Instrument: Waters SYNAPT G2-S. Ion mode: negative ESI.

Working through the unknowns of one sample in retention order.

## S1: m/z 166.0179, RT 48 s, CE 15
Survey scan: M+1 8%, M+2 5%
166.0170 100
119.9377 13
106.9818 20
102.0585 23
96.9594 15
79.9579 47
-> Ion C4H8NO4S-, likely [M-H]- of C4H9NO4S; structure open. Confidence 0.89.
Peaks:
  166.0170 = precursor
  106.9818 = C2H3O3S- (loss of C2H5NO)
  96.9594 = HO4S- (loss of C4H7N)
Ranked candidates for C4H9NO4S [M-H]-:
  N-Acetyltaurine, CC(=O)NCCS(=O)(=O)O, p=37%
  O=S(=O)(O)OCCN1CC1 (in silico), p=3%
  none of these, p=60%

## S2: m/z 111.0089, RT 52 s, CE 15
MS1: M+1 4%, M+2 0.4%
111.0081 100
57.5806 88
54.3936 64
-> Ion formula probably C5H3O3-. Possibly formed in the source. Much of the strong signal is not assigned to this ion.

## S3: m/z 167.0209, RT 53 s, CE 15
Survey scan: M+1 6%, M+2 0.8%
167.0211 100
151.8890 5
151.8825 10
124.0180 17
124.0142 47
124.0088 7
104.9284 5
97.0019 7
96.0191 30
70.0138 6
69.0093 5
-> [M-H]- of C5H4N4O3; best candidate, uncertain: Uric acid, O=c1[nH]c(=O)c2[nH]c(O)nc2[nH]1. A better scan would help confirm this. Confidence 0.60.
Peaks:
  167.0211 = precursor
  124.0142 = C4H2N3O2- (loss of HNCO)
  96.0191 = C3H2N3O- (loss of C2HNO2)
  69.0093 = C2HN2O- (loss of C3H2N2O2)
Ranked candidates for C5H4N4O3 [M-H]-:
  Uric acid, O=c1[nH]c(=O)c2[nH]c(O)nc2[nH]1, p=60%
  none of these, p=40%

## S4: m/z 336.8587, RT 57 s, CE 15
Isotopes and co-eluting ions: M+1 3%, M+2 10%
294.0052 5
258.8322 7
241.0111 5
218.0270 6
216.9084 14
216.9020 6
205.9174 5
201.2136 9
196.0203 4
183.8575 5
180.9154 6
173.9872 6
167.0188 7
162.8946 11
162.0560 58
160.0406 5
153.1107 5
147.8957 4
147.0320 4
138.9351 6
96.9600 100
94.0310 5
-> Likely inorganic or metal-containing ion. A better scan would help confirm this. Confidence 0.78.

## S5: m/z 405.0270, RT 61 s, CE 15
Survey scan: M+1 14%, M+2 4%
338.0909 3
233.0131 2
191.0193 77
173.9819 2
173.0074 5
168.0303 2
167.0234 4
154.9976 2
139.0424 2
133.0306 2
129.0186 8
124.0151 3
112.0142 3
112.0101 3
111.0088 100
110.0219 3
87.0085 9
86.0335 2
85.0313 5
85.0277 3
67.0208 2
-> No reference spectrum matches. No formula scored well.

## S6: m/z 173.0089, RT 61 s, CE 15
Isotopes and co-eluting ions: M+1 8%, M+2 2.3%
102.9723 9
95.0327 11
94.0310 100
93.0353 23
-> Ion formula probably C6H5O6-. A better scan would help confirm this. Much of the strong signal is not assigned to this ion.

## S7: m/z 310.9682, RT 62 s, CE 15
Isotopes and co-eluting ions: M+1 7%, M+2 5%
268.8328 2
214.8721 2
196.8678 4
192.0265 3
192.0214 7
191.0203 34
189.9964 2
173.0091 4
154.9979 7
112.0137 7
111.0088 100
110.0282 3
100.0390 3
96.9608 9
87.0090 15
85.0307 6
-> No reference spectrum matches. No formula scored well.

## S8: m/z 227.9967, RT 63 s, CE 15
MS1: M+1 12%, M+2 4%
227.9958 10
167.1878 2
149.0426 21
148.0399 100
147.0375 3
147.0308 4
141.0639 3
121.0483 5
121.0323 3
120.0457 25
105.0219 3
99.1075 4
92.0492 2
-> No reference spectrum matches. Tentative formulas, best first: C8H6NO5S- 0.66. The first would be C8H7NO5S as [M-H]-. If C8H6NO5S-: assigned ions: 148.0399 C8H6NO2-, 120.0457 C7H6NO-. Neutral losses: SO3 to 148.0399.

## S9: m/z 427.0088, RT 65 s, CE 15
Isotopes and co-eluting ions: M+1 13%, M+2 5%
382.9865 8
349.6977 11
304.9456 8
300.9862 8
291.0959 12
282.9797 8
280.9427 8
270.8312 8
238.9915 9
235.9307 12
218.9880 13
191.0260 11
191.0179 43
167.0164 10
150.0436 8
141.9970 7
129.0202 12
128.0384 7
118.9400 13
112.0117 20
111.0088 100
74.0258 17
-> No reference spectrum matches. No formula scored well.

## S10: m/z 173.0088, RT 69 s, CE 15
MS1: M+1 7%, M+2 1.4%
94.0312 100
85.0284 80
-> Ion C6H5O6-, likely [M-H]- of C6H6O6; structure open. Much of the strong signal is not assigned to this ion.

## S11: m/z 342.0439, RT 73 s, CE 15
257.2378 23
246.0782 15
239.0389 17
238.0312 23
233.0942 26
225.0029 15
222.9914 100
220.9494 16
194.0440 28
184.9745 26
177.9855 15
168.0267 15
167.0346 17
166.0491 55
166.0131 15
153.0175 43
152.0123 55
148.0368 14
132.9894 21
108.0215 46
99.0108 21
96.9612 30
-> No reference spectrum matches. Tentative formulas, best first: C9H16N3O7S2- 0.13. Neutral losses: C6H8O6 to 166.0131.

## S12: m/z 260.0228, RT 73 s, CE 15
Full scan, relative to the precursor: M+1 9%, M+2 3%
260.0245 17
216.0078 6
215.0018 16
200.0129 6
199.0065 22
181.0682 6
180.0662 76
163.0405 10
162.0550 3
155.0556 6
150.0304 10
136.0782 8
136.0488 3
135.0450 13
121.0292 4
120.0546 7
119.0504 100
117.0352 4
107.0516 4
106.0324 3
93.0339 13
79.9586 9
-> [M-H]- of C9H11NO6S, probably tyrosine O-sulfate, NC(Cc1ccc(OS(=O)(=O)O)cc1)C(=O)O. Class: Carboxylic acids and derivatives. Confidence 0.73.
Peaks:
  260.0245 = precursor
  215.0018 = C8H7O5S- (loss of CH3NO)
  199.0065 = C8H7O4S- (loss of CH3NO2)
  180.0662 = C9H10NO3- from *Oc1ccc(CC(N)C(=O)O)cc1
  163.0405 = C9H7O3- (loss of H3NO3S)
  136.0782 = C8H10NO-
  135.0450 = C8H7O2-
  119.0504 = C8H7O-
  117.0352 = C8H5O-
  93.0339 = C6H5O-
Ranked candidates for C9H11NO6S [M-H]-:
  tyrosine O-sulfate, NC(Cc1ccc(OS(=O)(=O)O)cc1)C(=O)O, p=73%
  none of these, p=27%

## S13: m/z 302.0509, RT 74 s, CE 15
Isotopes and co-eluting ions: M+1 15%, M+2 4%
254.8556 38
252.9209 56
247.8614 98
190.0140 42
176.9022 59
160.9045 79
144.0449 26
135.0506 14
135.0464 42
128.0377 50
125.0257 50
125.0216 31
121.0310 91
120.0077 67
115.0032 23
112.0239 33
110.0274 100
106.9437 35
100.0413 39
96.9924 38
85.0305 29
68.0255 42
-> The ion is C11H12NO9-. A better scan would help confirm this. Much of the strong signal is not assigned to this ion.

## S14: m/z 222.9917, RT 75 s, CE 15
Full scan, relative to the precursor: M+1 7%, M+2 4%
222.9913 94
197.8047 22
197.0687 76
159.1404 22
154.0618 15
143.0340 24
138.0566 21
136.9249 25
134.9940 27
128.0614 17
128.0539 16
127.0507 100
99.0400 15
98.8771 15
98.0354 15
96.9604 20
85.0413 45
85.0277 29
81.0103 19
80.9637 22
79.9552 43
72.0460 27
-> Ion formula probably C6H7O7S-. Much of the strong signal is not assigned to this ion.

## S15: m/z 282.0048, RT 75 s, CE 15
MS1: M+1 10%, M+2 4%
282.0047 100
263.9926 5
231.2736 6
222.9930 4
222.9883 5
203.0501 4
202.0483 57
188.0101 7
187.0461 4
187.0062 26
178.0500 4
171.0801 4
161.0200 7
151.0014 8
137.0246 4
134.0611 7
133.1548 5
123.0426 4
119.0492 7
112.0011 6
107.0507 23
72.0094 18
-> [M+Na-2H]- of C9H11NO6S; best candidate, uncertain: tyrosine O-sulfate, NC(Cc1ccc(OS(=O)(=O)O)cc1)C(=O)O. Class: Carboxylic acids and derivatives. Another ion of the same compound would help confirm this. Confidence 0.70.
Peaks:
  282.0047 = precursor
  202.0483 = C9H9NNaO3- (loss of SO3)
  151.0014 = C5H4NaO4-
  137.0246 = C7H5O3-
  134.0611 = C8H8NO-
  112.0011 = C2H3NNaO3-
  107.0507 = C7H7O-
  72.0094 = C2H2NO2-

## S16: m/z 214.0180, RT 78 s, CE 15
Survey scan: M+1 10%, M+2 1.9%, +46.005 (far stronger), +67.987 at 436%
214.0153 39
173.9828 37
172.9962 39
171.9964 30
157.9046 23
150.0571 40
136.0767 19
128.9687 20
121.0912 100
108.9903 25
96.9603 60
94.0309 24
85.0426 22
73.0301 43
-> Ion formula probably C8H8NO4S-. A better scan would help confirm this. Much of the strong signal is not assigned to this ion.

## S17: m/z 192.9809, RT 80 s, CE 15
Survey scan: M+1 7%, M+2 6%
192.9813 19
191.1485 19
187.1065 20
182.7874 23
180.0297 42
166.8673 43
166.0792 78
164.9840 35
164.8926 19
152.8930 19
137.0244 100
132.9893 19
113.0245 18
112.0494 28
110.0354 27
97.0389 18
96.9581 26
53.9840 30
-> Ion formula probably C5H5O6S-. A better scan would help confirm this. Much of the strong signal is not assigned to this ion.

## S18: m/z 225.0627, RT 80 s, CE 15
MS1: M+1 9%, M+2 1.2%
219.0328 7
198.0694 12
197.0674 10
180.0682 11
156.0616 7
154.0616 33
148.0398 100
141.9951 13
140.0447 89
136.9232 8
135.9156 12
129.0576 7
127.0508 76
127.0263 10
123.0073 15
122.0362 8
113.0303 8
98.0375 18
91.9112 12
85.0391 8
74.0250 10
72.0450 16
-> Ion C8H9N4O4-, likely [M-H]- of C8H10N4O4; structure open.

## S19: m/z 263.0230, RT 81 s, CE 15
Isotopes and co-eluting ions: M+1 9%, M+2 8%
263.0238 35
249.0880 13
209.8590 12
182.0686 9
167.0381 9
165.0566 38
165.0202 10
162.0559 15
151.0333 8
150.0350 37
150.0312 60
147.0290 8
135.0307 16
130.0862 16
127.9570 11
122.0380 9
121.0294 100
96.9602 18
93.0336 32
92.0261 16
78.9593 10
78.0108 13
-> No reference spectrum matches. Tentative formulas, best first: C9H11O7S- 0.64. The first would be C9H12O7S as [M-H]-. If C9H11O7S-: peaks explained: 165.0566 C9H9O3-, 165.0202 C8H5O4-, 147.0290 C5H7O5-, 135.0307 C4H7O5-, 121.0294 C7H5O2-, 96.9602 HO4S-, 93.0336 C6H5O-.

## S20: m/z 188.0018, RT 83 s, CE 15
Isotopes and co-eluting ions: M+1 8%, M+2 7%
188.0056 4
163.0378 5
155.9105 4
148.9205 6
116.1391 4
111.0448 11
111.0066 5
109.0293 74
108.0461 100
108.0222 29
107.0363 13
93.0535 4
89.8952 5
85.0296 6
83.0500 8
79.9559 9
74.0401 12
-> Ion C6H6NO4S-, likely [M-H]- of C6H7NO4S; structure open. A better scan would help confirm this. Confidence 0.92.
Peaks:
  109.0293 = C6H5O2- (loss of HNO2S)
  108.0461 = C6H6NO- (loss of SO3)
  85.0296 = C4H5O2-
Ranked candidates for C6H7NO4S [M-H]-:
  2-aminophenol-4-sulfonic acid, Nc1cc(S(=O)(=O)O)ccc1O, p=13%
  none of these, p=87%

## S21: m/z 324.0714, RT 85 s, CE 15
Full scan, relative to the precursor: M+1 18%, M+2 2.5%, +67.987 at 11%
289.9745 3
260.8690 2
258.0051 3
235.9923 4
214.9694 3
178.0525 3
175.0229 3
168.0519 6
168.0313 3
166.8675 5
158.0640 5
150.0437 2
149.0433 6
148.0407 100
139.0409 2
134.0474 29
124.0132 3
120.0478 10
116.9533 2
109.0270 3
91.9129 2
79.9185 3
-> Ion formula probably C14H14NO8-. Confidence 0.74.
Peaks:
  148.0407 = C8H6NO2-
  134.0474 = C4H8NO4-

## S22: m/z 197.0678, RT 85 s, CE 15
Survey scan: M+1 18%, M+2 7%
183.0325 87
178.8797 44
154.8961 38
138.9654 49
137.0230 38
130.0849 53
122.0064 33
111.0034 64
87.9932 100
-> Ion formula probably C7H9N4O3-. A better scan would help confirm this. Much of the strong signal is not assigned to this ion.
